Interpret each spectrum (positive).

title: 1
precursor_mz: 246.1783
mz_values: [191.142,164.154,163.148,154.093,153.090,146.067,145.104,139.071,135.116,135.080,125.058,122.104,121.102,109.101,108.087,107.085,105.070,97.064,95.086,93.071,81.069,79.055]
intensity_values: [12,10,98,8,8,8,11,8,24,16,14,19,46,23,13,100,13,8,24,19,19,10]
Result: Ion C13H25O4+, likely [M+H]+ of C13H24O4; structure open. What was isolated is the M+1 isotope of that ion. (p = 0.81). Elutes at 3.3 min.

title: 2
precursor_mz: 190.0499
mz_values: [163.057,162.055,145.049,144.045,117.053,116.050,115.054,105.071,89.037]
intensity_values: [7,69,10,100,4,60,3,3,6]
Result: Assigned ions: 162.055 C9H8NO2+, 144.045 C9H6NO+. [M+H]+ of C10H7NO3; a weak lead is Kynurenic acid, O=C(O)c1cc(=O)c2ccccc2[nH]1 or something close to it. Class: Quinolines and derivatives. (p = 0.52). Elutes at 3.4 min.
Chance of each structure for C10H7NO3 [M+H]+: Kynurenic acid, O=C(O)c1cc(=O)c2ccccc2[nH]1 (49%) | 8-hydroxy-2-quinolinecarboxylic acid, O=C(O)c1ccc2cccc(O)c2n1 (5%) | not listed (46%)

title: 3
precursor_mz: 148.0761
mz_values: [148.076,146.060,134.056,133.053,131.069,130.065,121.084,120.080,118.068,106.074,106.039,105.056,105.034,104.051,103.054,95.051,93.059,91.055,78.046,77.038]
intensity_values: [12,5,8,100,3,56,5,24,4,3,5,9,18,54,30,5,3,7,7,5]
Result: Assigned ions: 130.065 C9H8N+, 120.080 C8H10N+, 105.034 C7H5O+, 104.051 C7H6N+, 103.054 C8H7+, 91.055 C7H7+. Tentatively 3-methyl-2-oxindole, CC1C(O)=Nc2ccccc21 (C9H9NO, [M+H]+). (p = 0.64). Elutes at 3.5 min.
Chance of each structure for C9H9NO [M+H]+: 3-methyl-2-oxindole, CC1C(O)=Nc2ccccc21 (64%) | 2-methyl-1H-indol-3-ol, Cc1[nH]c2ccccc2c1O (6%) | not listed (30%)

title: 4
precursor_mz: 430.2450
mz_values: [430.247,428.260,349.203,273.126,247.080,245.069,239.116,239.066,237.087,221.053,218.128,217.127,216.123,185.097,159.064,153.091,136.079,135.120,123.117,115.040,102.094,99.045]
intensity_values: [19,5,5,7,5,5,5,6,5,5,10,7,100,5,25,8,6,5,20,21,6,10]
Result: Likely COC(=O)CCC(=O)OCCN1C(C)(C)CC(OC(=O)CCC(=O)OC)CC1(C)C (C21H35NO8, [M+H]+). This scan alone may not settle the call. (p = 0.73). Elutes at 3.5 min.
Chance of each structure for C21H35NO8 [M+H]+: COC(=O)CCC(=O)OCCN1C(C)(C)CC(OC(=O)CCC(=O)OC)CC1(C)C (73%) | not listed (27%)

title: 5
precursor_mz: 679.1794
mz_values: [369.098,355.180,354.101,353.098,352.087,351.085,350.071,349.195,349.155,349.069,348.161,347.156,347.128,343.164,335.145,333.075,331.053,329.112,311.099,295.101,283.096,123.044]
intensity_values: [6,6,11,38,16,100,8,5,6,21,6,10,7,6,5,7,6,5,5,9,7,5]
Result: Main product ions: 349.155 C24H22NaO+, 123.044 C7H7O2+. Best ion formula, uncertain: C36H32NaO12+. (p = 0.58). Elutes at 3.5 min.

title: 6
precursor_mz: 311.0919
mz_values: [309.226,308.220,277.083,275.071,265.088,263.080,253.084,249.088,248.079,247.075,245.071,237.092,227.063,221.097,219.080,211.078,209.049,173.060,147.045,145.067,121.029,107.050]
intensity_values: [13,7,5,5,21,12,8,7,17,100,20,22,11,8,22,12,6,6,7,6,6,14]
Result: Fragments: 265.088 C17H13O3+, 247.075 C17H11O2+, 237.092 C16H13O2+, 219.080 C16H11O+. Ion C18H15O5+, likely [M+H]+ of C18H14O5; structure open. (p = 0.85). Elutes at 3.6 min.

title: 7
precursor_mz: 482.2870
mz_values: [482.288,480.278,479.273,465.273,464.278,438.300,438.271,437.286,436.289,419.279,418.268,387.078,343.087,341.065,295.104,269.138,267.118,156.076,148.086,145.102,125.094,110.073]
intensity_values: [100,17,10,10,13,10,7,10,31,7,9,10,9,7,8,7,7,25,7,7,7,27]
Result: Best ion formula, uncertain: C24H40N3O7+. This scan alone may not settle the call. (p = 0.88). Elutes at 3.7 min.

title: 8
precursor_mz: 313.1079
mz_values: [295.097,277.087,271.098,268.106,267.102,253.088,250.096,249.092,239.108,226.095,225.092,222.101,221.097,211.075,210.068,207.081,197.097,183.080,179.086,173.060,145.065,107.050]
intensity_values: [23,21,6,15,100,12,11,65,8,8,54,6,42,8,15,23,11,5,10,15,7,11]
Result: Assigned ions: 267.102 C17H15O3+, 249.092 C17H13O2+, 225.092 C15H13O2+, 221.097 C16H13O+. Ion C18H17O5+, likely [M+H]+ of C18H16O5; structure open. (p = 0.90). Elutes at 3.7 min.

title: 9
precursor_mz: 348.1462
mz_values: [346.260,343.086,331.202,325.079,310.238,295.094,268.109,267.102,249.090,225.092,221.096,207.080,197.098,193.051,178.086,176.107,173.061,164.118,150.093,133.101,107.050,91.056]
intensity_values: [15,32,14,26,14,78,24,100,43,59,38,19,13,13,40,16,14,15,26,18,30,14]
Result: Assigned ions: 295.094 C18H15O4+, 267.102 C17H15O3+. Best ion formula, uncertain: C18H22NO6+. (p = 0.55). Elutes at 3.8 min.

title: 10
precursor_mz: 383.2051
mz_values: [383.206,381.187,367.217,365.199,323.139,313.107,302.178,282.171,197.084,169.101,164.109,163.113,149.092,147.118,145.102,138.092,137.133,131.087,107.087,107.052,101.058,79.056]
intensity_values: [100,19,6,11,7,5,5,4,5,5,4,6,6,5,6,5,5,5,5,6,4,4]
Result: Best ion formula, uncertain: C24H31O2S+. This scan alone may not settle the call. Elutes at 3.8 min.

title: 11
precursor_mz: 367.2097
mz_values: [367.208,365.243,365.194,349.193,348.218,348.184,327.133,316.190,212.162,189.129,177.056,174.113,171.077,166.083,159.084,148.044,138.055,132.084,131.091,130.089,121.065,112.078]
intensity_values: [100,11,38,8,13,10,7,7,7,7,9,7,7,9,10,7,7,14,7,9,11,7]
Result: Best ion formula, uncertain: C18H32NaO6+. This scan alone may not settle the call. Elutes at 3.8 min.

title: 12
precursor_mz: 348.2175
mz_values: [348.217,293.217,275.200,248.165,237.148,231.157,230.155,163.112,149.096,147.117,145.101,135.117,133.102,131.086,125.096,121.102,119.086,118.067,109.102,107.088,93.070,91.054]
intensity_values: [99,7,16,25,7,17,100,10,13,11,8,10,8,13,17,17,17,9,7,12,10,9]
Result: Ion C20H30NO4+, likely [M+H]+ of C20H29NO4; structure open. This scan alone may not settle the call. (p = 0.73). Elutes at 3.8 min.

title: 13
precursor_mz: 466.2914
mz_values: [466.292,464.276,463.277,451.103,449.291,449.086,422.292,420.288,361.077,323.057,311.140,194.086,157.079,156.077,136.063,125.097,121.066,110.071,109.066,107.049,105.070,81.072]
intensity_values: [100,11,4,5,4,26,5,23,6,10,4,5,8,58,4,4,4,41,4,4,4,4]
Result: Peaks explained: 420.288 C23H38N3O4+, 156.077 C6H10N3O2+, 110.071 C5H8N3+, 81.072 C6H9+. Best ion formula, uncertain: C24H40N3O6+. (p = 0.73). Elutes at 3.9 min.

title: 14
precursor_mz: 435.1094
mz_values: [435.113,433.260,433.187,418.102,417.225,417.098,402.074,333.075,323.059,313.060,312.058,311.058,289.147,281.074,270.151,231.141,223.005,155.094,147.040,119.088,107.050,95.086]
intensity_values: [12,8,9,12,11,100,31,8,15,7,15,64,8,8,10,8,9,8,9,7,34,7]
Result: Ion C24H19O8+, likely [M+H]+ of C24H18O8; structure open. This scan alone may not settle the call. (p = 0.77). Elutes at 3.9 min.

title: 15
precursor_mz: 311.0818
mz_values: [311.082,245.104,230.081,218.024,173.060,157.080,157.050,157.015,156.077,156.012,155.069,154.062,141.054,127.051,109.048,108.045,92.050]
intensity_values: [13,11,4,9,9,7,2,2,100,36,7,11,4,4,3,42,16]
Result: Peaks explained: 156.077 C6H10N3O2+, 108.045 C6H6NO+. Likely Sulfadimethoxine, COc1cc(NS(=O)(=O)c2ccc(N)cc2)nc(OC)n1 (C12H14N4O4S, [M+H]+). (p = 0.79). Elutes at 3.9 min.
Chance of each structure for C12H14N4O4S [M+H]+: Sulfadimethoxine, COc1cc(NS(=O)(=O)c2ccc(N)cc2)nc(OC)n1 (79%) | sulphamoprine, COc1cc(OC)nc(NS(=O)(=O)c2ccc(N)cc2)n1 (9%) | Sulfadoxine, COc1ncnc(NS(=O)(=O)c2ccc(N)cc2)c1OC (5%) | not listed (7%)

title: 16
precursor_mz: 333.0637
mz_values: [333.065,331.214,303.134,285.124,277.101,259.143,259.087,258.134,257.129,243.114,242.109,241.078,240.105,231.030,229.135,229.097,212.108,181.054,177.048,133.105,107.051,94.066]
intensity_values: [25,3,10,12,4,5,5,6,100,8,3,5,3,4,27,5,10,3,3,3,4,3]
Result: Ion formula C12H14N4NaO4S+; adduct and structure open. Another ion of the same compound would help confirm this. Some main peaks are unassigned, so the spectrum may be mixed. Elutes at 3.9 min.

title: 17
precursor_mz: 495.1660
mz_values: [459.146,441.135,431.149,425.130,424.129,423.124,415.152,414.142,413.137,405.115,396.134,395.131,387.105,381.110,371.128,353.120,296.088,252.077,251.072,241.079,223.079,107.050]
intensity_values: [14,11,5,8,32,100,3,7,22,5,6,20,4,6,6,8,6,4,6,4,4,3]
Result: Main product ions: 423.124 C27H19O5+, 413.137 C26H21O5+. Best ion formula, uncertain: C27H27O9+. (p = 0.52). Elutes at 3.9 min.

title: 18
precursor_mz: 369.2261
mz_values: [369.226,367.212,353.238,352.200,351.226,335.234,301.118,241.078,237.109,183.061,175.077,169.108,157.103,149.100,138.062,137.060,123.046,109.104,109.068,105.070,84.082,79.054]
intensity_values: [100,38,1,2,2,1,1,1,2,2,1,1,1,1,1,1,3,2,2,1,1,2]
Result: Best ion formula, uncertain: C18H34NaO6+. This scan alone may not settle the call. Elutes at 3.9 min.

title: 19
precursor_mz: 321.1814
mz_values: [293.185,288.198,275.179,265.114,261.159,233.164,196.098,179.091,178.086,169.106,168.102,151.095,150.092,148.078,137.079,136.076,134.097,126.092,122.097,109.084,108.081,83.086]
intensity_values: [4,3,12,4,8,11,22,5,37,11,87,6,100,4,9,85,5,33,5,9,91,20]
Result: Peaks explained: 178.086 C10H12NO2+, 168.102 C9H14NO2+, 150.092 C9H12NO+, 136.076 C8H10NO+, 126.092 C7H12NO+, 108.081 C7H10N+. Ion C17H25N2O4+, likely [M+H]+ of C17H24N2O4; structure open. (p = 0.90). Elutes at 4.0 min.

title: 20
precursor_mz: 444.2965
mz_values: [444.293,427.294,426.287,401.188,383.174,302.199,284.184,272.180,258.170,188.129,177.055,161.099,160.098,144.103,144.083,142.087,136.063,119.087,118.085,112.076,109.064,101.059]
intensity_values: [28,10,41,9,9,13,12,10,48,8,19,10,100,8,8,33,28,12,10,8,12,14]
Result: Ion formula C23H42NO7+; adduct and structure open. This scan alone may not settle the call. (p = 0.92). Elutes at 4.1 min.

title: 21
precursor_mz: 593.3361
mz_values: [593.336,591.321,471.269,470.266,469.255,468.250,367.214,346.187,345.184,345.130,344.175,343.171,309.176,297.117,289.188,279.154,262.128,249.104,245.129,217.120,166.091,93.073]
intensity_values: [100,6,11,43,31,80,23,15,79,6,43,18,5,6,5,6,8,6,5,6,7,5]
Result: Tentatively Urobilinogen, CCC1=C(C)C(Cc2[nH]c(Cc3[nH]c(CC4NC(=O)C(C)=C4CC)c(C)c3CCC(=O)O)c(CCC(=O)O)c2C)NC1=O (C33H44N4O6, [M+H]+). (p = 0.55). Elutes at 4.2 min.
Chance of each structure for C33H44N4O6 [M+H]+: Urobilinogen, CCC1=C(C)C(Cc2[nH]c(Cc3[nH]c(CC4NC(=O)C(C)=C4CC)c(C)c3CCC(=O)O)c(CCC(=O)O)c2C)NC1=O (55%) | CCC=C(C)C(Cc1[nH]c(C=C2N=C(CC3NC(=O)C(C)=C3CC)C(C)=C2CCC(=O)O)c(CCC(=O)O)c1C)NC=O (4%) | CCC1=C(C)C(Cc2[nH]c(Cc3[nH]c(CC4NC(=O)C(CC)=C4C)c(C)c3CCC(=O)O)c(CCC(=O)O)c2C)NC1=O (4%) | not listed (37%)

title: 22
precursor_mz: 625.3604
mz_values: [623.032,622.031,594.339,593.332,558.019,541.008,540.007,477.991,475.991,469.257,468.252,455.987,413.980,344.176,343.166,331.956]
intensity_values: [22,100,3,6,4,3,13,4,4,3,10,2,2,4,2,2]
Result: Ion formula C34H49N4O7+; adduct and structure open. This scan alone may not settle the call. Some main peaks are unassigned, so the spectrum may be mixed. Elutes at 4.2 min.

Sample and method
Source: Ceratotherium simum simum
Acquired on: maXis
Preparation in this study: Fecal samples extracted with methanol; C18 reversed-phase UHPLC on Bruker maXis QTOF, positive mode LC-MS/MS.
This injection: extract: methanol; material: feces; method: C18 UHPLC, Bruker maXis QTOF, positive mode
Study: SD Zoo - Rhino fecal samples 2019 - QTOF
Keywords: rhino, transition, fecal metabolome
